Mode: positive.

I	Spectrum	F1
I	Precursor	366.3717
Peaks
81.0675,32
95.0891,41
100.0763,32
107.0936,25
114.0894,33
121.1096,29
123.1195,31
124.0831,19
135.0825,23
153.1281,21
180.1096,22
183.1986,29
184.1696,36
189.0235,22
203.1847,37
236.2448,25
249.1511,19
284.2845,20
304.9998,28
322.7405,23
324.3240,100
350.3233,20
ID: Best ion formula, uncertain: C24H48NO+. A better scan would help confirm this. Much of the strong signal is not assigned to this ion. Elutes at 10.8 min.

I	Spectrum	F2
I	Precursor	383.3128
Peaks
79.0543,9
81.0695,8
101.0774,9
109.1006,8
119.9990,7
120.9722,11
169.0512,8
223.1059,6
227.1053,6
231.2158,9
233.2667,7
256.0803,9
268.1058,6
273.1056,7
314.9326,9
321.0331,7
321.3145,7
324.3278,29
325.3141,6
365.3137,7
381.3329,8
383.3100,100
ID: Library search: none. Formula: undetermined. Low-mass fragments fit 109.1006 C8H13+, 81.0695 C6H9+, 79.0543 C6H7+. Elutes at 9.1 min.

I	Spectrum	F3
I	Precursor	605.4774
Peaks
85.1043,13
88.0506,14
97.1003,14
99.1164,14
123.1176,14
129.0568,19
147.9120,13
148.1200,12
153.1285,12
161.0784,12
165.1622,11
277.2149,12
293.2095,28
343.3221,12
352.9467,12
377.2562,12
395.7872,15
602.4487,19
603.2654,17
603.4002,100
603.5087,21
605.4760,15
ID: Best ion formula, uncertain: C37H65O6+. Much of the strong signal is not assigned to this ion. Elutes at 10.7 min.

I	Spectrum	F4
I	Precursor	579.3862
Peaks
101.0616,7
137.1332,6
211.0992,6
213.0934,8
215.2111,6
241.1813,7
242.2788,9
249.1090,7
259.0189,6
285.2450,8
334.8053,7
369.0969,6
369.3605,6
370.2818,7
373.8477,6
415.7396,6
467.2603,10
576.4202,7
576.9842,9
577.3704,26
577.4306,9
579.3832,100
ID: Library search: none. Formula: undetermined. Low-mass fragments fit 137.1332 C10H17+. Elutes at 10.0 min.

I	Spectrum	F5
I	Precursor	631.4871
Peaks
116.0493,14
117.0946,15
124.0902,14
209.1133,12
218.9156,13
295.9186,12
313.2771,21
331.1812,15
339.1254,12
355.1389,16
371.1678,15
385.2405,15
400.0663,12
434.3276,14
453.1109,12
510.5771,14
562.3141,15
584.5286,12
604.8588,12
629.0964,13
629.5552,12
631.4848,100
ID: Best ion formula, uncertain: C34H67N2O8+. This spectrum alone may not be enough to confirm it. Elutes at 11.9 min.

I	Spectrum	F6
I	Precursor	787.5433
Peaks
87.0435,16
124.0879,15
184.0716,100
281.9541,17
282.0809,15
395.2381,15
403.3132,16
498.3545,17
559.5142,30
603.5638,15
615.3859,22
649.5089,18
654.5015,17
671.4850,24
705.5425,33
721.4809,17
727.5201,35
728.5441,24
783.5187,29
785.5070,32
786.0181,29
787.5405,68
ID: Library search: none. Formula: undetermined. Neutral losses: C2H4O2 to 727.5201. Low-mass fragments fit 87.0435 C4H7O2+. Elutes at 10.9 min.

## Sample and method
Source: Mus musculus
Acquired on: maXis
Study design: Metabolomes of organs from germ-free and specific pathogen free female mice were profiled to see how the microbiota shapes the chemistry of many body sites. Tissues were extracted with ethanol-water or methanol-water, with blanks and pooled mixes included.
Method: extraction ethanol-water (9:1); C18 positive ESI
Health: healthy
Extract: ethanol-water (9:1)
Sex: female
Genotype: germ free
Dataset: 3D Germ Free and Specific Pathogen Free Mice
